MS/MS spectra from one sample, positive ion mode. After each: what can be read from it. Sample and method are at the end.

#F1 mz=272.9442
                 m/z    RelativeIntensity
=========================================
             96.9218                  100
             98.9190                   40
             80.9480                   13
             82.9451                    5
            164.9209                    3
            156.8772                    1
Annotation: Likely inorganic or metal-containing ion. Estimated probability 0.80. RT 0.6 min.

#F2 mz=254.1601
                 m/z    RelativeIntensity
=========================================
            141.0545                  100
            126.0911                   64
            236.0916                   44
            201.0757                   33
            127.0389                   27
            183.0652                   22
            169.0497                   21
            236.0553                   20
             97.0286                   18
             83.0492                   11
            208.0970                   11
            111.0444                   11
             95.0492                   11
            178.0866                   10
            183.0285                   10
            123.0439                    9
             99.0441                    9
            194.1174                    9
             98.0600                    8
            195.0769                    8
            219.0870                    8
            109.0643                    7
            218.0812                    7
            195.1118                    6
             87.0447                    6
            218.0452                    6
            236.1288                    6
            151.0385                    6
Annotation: Formula: undetermined. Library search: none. RT 0.9 min.

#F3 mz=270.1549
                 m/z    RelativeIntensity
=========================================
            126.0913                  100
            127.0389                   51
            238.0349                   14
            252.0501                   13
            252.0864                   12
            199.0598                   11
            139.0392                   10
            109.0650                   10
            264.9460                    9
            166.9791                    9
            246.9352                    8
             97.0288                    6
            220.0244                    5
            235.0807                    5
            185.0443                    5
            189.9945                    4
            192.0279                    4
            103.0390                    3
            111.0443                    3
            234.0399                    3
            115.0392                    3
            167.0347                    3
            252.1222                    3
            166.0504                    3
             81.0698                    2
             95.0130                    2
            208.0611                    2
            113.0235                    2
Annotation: Formula: undetermined. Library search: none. RT 0.8 min.

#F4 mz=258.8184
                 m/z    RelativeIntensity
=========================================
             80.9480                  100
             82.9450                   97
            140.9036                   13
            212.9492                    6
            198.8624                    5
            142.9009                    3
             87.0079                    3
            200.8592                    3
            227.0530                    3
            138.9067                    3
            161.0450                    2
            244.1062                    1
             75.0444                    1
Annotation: Likely inorganic or metal-containing ion. Estimated probability 0.80. RT 0.7 min.

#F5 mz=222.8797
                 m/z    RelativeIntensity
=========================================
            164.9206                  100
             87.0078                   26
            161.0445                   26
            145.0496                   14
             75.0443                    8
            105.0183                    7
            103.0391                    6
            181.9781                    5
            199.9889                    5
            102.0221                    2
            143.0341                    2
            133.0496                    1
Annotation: Formula: undetermined. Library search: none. RT 0.7 min.

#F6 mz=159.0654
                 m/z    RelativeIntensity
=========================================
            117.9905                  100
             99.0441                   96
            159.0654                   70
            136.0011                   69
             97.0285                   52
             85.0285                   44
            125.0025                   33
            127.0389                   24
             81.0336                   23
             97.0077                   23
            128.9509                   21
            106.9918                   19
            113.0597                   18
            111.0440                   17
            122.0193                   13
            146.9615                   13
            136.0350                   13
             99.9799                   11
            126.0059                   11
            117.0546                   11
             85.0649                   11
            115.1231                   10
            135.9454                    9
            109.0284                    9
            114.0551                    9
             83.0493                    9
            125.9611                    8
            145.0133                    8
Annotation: Ion formula probably C7H11O4+. May be an in-source fragment. RT 0.8 min.

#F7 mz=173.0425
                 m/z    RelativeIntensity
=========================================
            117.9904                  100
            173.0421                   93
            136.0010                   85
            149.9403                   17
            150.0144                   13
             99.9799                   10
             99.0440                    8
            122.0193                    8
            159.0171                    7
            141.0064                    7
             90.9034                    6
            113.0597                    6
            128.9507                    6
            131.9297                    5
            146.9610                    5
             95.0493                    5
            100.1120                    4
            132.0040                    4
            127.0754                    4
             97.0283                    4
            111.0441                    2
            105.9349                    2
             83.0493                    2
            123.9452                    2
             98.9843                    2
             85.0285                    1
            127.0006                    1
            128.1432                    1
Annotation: By mass alone: 113.0597 C6H9O2+, 99.0440 C5H7O2+. Formula: undetermined. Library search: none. RT 0.7 min.

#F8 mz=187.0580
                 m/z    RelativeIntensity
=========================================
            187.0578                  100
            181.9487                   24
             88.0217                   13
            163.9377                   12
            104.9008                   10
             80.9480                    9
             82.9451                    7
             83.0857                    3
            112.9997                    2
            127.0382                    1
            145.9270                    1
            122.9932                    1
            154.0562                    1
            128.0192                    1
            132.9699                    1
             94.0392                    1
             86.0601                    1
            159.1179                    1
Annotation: Ion formula probably C6H12NaO5+. The call may need more than this one scan. RT 0.7 min.

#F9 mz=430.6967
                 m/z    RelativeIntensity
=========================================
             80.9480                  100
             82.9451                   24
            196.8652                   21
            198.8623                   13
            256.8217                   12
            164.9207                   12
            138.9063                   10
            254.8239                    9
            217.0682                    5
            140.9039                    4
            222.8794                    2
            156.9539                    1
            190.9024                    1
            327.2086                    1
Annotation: Likely inorganic or metal-containing ion. Estimated probability 0.80. RT 0.7 min.

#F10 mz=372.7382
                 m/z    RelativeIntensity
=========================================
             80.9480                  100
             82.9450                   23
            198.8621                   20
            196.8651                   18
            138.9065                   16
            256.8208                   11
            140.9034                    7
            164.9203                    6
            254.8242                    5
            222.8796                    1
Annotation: Likely inorganic or metal-containing ion. Estimated probability 0.80. RT 0.6 min.

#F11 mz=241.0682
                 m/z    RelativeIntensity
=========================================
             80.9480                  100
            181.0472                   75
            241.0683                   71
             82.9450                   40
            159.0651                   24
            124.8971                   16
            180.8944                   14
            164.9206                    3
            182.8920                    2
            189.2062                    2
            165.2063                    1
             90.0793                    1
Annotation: Ion formula C9H14NaO6+; adduct and structure open. Some main peaks are unassigned, so the spectrum may be mixed. RT 0.6 min.

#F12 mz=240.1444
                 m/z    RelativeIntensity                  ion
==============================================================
            127.0390                  100            C6H7O3+
            208.0605                   28
            222.0763                   26
            187.0598                   25
             97.0284                   25            C5H5O2+
            109.0285                   24            C6H5O2+
            205.0704                   21
            145.0498                   17            C6H9O4+
             99.0441                   14            C5H7O2+
            125.0598                   12            C7H9O2+
            169.0496                   12
             85.0284                   11            C4H5O2+
            194.0808                   10
             81.0336                    9             C5H5O+
            101.0597                    8            C5H9O2+
            222.1128                    5
            155.0339                    5
            217.0449                    5
            180.0648                    3
             95.0123                    3
             87.0439                    3
            113.0230                    3
            173.0459                    3
            159.0655                    3
             86.0606                    3
            179.0313                    2
            101.0232                    2
Annotation: Ion formula probably C9H22NO6+. The call may need more than this one scan. Estimated probability 0.58. RT 0.8 min.
Ranked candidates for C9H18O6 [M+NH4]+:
- 2-(hydroxymethyl)-6-propan-2-yloxyoxane-3,4,5-triol, CC(C)OC1OC(CO)C(O)C(O)C1O: 21%
- 2-(hydroxymethyl)-6-propoxyoxane-3,4,5-triol, CCCOC1OC(CO)C(O)C(O)C1O: 12%
- other: 67%

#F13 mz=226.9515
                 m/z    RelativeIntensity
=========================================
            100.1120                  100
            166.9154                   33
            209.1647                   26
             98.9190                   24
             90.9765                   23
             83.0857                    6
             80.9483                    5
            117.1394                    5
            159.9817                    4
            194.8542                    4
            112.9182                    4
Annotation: Likely inorganic or metal-containing ion. This scan alone may not settle the call. Estimated probability 0.78. RT 0.6 min.

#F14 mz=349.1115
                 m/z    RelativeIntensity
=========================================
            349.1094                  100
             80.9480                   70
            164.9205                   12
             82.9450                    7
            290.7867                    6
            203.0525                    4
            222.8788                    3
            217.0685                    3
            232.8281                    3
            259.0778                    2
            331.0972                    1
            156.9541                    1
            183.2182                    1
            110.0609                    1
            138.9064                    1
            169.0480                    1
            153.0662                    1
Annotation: Ion formula probably C12H22NaO10+. This scan alone may not settle the call. RT 0.7 min.

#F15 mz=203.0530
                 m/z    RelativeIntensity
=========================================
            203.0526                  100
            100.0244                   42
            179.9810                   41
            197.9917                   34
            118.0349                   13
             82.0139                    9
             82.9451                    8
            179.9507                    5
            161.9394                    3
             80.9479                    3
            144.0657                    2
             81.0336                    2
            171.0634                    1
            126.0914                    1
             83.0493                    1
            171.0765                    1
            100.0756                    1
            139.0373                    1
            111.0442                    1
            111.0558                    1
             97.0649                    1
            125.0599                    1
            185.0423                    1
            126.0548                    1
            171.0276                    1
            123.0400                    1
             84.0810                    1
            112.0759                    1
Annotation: Ion formula probably C6H12NaO6+. The call may need more than this one scan. Some main peaks are unassigned, so the spectrum may be mixed. RT 0.7 min.

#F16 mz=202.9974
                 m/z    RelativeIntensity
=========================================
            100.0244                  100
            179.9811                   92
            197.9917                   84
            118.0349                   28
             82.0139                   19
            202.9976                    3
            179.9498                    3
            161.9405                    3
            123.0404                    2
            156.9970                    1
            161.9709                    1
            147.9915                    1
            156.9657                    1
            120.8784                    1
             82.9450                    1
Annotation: Likely magnesium adduct ion: MgC4H7N2O4S+. Estimated probability 0.50. RT 0.7 min.

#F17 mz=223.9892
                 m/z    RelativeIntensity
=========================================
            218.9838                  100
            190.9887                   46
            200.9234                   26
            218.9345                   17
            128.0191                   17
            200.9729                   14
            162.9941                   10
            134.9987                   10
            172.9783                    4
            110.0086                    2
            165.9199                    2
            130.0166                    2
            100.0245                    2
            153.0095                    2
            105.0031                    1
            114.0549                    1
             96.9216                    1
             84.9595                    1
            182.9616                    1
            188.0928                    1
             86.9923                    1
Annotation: Likely inorganic or metal-containing ion. This scan alone may not settle the call. Estimated probability 0.78. RT 0.6 min.

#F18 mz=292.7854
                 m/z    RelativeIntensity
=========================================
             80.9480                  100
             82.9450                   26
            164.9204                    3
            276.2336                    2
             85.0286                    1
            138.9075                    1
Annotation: Likely inorganic or metal-containing ion. Estimated probability 0.80. RT 0.7 min.

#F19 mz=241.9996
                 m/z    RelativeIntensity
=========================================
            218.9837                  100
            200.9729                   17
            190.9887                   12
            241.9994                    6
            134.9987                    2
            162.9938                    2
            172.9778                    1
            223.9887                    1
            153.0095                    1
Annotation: Likely inorganic or metal-containing ion. Estimated probability 0.80. RT 0.6 min.

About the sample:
Source given for the study: environmental samples
MS platform: Q Exactive
Method: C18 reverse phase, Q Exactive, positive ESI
Extract: solid phase extraction (PPL), methanol
Material: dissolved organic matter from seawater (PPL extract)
Data set: Lab ETNP 2017 and 2018
